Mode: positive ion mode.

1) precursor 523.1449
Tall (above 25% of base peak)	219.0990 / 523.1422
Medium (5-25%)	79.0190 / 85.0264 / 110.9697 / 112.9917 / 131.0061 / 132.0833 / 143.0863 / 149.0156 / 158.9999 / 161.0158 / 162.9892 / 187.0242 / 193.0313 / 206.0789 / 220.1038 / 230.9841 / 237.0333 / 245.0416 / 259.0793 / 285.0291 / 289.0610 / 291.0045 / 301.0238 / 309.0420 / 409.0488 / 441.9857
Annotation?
Likely formula C22H28O13 ([M+Na]+, ion C22H28NaO13+). This scan alone may not settle the call. (p = 0.75). RT = 111 s.
Ranked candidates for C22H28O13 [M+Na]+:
- COc1cc2ccc(=O)oc2cc1OC1OC(COC2OC(C)C(O)C(O)C2O)C(O)C(O)C1O, p=0.22
- COc1cc(OC2OC(COC3OC(C)C(O)C(O)C3O)C(O)C(O)C2O)c2oc(=O)ccc2c1, p=0.07
- COc1cc2ccc(=O)oc2cc1OC1OC(CO)C(O)C(O)C1OC1OC(C)C(O)C(O)C1O, p=0.03
- other, p=0.68
Annotated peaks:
- 79.0190 C5H3O+
- 85.0264 C2H6NaO2+
- 110.9697 C2NaO4+
- 143.0863 C11H11+
- 162.9892 C4H3O7+
- 187.0242 C7H7O6+
- 193.0313 C4H10NaO7+
- 219.0990 C11H16NaO3+
- 523.1422 precursor

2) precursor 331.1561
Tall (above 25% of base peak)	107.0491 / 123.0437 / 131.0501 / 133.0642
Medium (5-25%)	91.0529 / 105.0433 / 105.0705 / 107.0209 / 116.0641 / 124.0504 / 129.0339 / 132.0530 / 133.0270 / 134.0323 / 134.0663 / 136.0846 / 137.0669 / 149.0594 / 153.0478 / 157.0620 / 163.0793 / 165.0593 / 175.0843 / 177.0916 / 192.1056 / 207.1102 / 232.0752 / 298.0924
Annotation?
[M+H]+ of C19H22O5; a weak lead is O=C(CCc1ccc(O)cc1)CC(O)CCc1ccc(O)c(O)c1 or something close to it. (p = 0.56). RT = 137 s.
Ranked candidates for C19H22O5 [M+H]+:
- O=C(CCc1ccc(O)cc1)CC(O)CCc1ccc(O)c(O)c1, p=0.26
- other, p=0.74
Annotated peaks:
- 91.0529 C7H7+
- 105.0705 C8H9+
- 107.0491 C7H7O+
- 123.0437 C7H7O2+
- 129.0339 C9H5O+
- 131.0501 C9H7O+
- 133.0270 C8H5O2+
- 133.0642 C9H9O+
- 149.0594 C9H9O2+
- 177.0916 C11H13O2+

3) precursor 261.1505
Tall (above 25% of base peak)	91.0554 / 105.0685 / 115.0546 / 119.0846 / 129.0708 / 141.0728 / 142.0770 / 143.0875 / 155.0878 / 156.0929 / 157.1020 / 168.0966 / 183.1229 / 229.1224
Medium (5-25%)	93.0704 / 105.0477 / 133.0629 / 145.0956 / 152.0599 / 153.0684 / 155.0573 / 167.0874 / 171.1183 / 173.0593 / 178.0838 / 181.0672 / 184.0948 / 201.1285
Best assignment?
Tentative composition C16H21O3+. (p = 0.84). RT = 179 s.
Annotated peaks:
- 91.0554 C7H7+
- 93.0704 C7H9+
- 105.0685 C8H9+
- 115.0546 C9H7+
- 119.0846 C9H11+
- 129.0708 C10H9+
- 133.0629 C9H9O+
- 157.1020 C12H13+
- 167.0874 C13H11+
- 171.1183 C13H15+
- 173.0593 C11H9O2+
- 201.1285 C14H17O+
- 229.1224 C15H17O2+

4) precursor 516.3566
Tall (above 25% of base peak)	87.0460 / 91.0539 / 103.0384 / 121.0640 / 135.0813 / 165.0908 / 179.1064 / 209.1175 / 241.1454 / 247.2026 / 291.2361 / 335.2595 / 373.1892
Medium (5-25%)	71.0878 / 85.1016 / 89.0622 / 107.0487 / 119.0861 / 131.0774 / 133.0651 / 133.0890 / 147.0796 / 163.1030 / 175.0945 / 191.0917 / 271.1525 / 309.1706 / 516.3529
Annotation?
Tentatively CCCCCCCCCc1ccc(OCCOCCOCCOCCOCCOCC(=O)O)cc1 (C27H46O8, [M+NH4]+). (p = 0.60). RT = 247 s.
Ranked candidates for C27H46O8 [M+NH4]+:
- CCCCCCCCCc1ccc(OCCOCCOCCOCCOCCOCC(=O)O)cc1, p=0.60
- CCC(C)CCC(CC)c1ccc(OCCOCCOCCOCCOCCOCC(=O)O)cc1, p=0.04
- other, p=0.36
Annotated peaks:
- 85.1016 C6H13+
- 91.0539 C7H7+
- 103.0384 C4H7O3+
- 107.0487 C7H7O+
- 119.0861 C9H11+
- 121.0640 C8H9O+
- 133.0651 C9H9O+
- 135.0813 C9H11O+
- 147.0796 C10H11O+
- 165.0908 C10H13O2+
- 175.0945 C8H15O4+
- 179.1064 C11H15O2+
- 191.0917 C8H15O5+
- 209.1175 C12H17O3+
- 241.1454 C13H21O4+
- 271.1525 C14H23O5+
- 335.2595 C21H35O3+
- 373.1892 C18H29O8+
- 516.3529 precursor

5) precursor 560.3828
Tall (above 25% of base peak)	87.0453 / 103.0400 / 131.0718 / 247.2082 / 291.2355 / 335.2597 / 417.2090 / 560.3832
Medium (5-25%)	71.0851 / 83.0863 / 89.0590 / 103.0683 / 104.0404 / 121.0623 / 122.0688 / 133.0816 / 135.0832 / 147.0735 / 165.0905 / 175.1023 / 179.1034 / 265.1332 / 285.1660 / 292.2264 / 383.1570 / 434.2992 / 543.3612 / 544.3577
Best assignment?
[M+NH4]+ of C29H50O9; a weak lead is CCCCCCCCCc1ccc(OCCOCCOCCOCCOCCOCCOCC(=O)O)cc1 or something close to it. (p = 0.52). RT = 248 s.
Ranked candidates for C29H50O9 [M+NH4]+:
- CCCCCCCCCc1ccc(OCCOCCOCCOCCOCCOCCOCC(=O)O)cc1, p=0.26
- CCC(C)CCC(CC)c1ccc(OCCOCCOCCOCCOCCOCCOCC(=O)O)cc1, p=0.10
- CCCCCCC(C)(C)c1ccc(OCCOCCOCCOCCOCCOCCOCC(=O)O)cc1 (in silico), p=0.03
- other, p=0.61
Annotated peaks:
- 71.0851 C5H11+
- 83.0863 C6H11+
- 87.0453 C4H7O2+
- 89.0590 C4H9O2+
- 103.0400 C4H7O3+
- 131.0718 C6H11O3+
- 165.0905 C10H13O2+
- 247.2082 C17H27O+
- 285.1660 C22H21+
- 292.2264 C18H30NO2+
- 335.2597 C21H35O3+
- 417.2090 C20H33O9+
- 560.3832 precursor

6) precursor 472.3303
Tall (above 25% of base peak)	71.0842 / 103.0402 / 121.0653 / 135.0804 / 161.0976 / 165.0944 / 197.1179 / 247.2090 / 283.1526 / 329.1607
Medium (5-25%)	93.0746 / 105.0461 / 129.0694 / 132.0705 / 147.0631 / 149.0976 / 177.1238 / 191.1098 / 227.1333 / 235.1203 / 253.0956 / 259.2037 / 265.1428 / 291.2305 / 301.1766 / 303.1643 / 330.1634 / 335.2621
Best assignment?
[M+NH4]+ of C25H42O7; a weak lead is CCCCCCCCCc1ccc(OCCOCCOCCOCCOCC(=O)O)cc1 or something close to it. This scan alone may not settle the call. (p = 0.51). RT = 248 s.
Ranked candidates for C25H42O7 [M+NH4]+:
- CCCCCCCCCc1ccc(OCCOCCOCCOCCOCC(=O)O)cc1, p=0.17
- CCC(C)CCC(CC)c1ccc(OCCOCCOCCOCCOCC(=O)O)cc1, p=0.08
- CCCCCCC(C)(C)c1ccc(OCCOCCOCCOCCOCC(=O)O)cc1 (in silico), p=0.04
- other, p=0.71
Annotated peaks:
- 71.0842 C5H11+
- 103.0402 C4H7O3+
- 121.0653 C8H9O+
- 129.0694 C10H9+
- 135.0804 C9H11O+
- 149.0976 C10H13O+
- 161.0976 C11H13O+
- 197.1179 C11H17O3+
- 259.2037 C18H27O+
- 283.1526 C15H23O5+
- 291.2305 C19H31O2+
- 329.1607 C16H25O7+

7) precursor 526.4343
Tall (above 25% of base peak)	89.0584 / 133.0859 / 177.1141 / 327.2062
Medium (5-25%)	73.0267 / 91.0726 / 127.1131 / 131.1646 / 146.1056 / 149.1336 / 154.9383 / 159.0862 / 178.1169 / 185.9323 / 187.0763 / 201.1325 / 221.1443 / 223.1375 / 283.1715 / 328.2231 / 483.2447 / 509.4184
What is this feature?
Tentative composition C27H60NO8+. This scan alone may not settle the call. Some main peaks are unassigned, so the spectrum may be mixed. RT = 264 s

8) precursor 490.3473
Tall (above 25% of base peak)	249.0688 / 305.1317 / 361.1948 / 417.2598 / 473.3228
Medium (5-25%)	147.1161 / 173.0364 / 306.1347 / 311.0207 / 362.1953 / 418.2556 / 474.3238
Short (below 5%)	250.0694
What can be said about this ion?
Tentative composition C29H49NO3P+. This scan alone may not settle the call. (p = 0.74). RT = 313 s.
Ranked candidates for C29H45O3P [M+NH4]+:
- bis(2,4-ditert-butylphenyl) methyl phosphite, COP(Oc1ccc(C(C)(C)C)cc1C(C)(C)C)Oc1ccc(C(C)(C)C)cc1C(C)(C)C, p=0.25
- CC(C)(C)c1ccc(OP(C)(=O)Oc2ccc(C(C)(C)C)cc2C(C)(C)C)c(C(C)(C)C)c1, p=0.07
- other, p=0.68
Annotated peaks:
- 147.1161 C11H15+
- 173.0364 C7H10O3P+
- 305.1317 C17H22O3P+
- 361.1948 C21H30O3P+
- 417.2598 C25H38O3P+
- 418.2556 C24H37NO3P+
- 473.3228 C29H46O3P+

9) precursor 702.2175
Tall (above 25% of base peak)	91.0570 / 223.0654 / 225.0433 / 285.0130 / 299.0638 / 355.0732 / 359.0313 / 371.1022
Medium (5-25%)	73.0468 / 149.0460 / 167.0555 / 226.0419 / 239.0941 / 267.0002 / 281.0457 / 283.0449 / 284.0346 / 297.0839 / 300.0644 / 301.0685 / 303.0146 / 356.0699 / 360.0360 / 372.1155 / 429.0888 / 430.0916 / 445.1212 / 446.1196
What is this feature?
Likely siloxane background ion. (p = 0.95). RT = 321 s

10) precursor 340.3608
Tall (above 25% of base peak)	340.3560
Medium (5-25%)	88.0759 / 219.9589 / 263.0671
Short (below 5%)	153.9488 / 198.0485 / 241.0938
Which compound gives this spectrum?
Composition C22H46NO+; not identified further. This scan alone may not settle the call. RT = 325 s

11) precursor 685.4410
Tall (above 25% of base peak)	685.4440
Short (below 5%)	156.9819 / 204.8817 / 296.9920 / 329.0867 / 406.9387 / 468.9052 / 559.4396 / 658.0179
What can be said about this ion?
Tentative composition C42H63NaO4P+. This ion alone may not settle the call. RT = 414 s

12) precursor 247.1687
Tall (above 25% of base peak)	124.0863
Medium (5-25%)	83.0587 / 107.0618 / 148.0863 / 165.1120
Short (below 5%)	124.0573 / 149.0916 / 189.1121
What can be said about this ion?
Tentative composition C12H19N6+. (p = 0.74). RT = 468 s.
Annotated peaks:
- 83.0587 C4H7N2+
- 107.0618 C6H7N2+
- 124.0863 C6H10N3+
- 148.0863 C8H10N3+
- 165.1120 C8H13N4+
- 189.1121 C10H13N4+

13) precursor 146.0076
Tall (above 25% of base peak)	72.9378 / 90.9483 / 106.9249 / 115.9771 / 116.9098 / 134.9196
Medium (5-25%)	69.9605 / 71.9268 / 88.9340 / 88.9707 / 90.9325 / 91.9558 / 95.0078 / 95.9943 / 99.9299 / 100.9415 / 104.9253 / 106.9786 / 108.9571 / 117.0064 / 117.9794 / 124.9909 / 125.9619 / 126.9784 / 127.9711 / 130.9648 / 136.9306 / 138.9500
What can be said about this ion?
Likely inorganic or metal-containing ion. This scan alone may not settle the call. (p = 0.76). RT = 472 s

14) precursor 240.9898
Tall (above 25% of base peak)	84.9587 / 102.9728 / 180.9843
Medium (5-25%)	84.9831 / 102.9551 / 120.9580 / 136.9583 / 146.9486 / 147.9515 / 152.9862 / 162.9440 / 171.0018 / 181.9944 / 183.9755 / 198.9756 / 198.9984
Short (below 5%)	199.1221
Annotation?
Likely inorganic or metal-containing ion. (p = 0.80). RT = 474 s

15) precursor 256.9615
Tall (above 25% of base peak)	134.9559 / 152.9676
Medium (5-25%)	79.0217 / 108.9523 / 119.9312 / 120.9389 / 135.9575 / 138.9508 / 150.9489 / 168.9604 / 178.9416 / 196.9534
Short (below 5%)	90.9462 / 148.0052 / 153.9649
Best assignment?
Likely inorganic or metal-containing ion. (p = 0.80). RT = 475 s

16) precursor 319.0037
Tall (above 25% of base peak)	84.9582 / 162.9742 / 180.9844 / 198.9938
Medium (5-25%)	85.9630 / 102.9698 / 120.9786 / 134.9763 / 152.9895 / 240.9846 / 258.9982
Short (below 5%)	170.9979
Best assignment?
Likely inorganic or metal-containing ion. (p = 0.80). RT = 477 s

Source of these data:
Mass spectrometer: Maxis II HD Bruker q-TOF
Sample: run type: standard
Data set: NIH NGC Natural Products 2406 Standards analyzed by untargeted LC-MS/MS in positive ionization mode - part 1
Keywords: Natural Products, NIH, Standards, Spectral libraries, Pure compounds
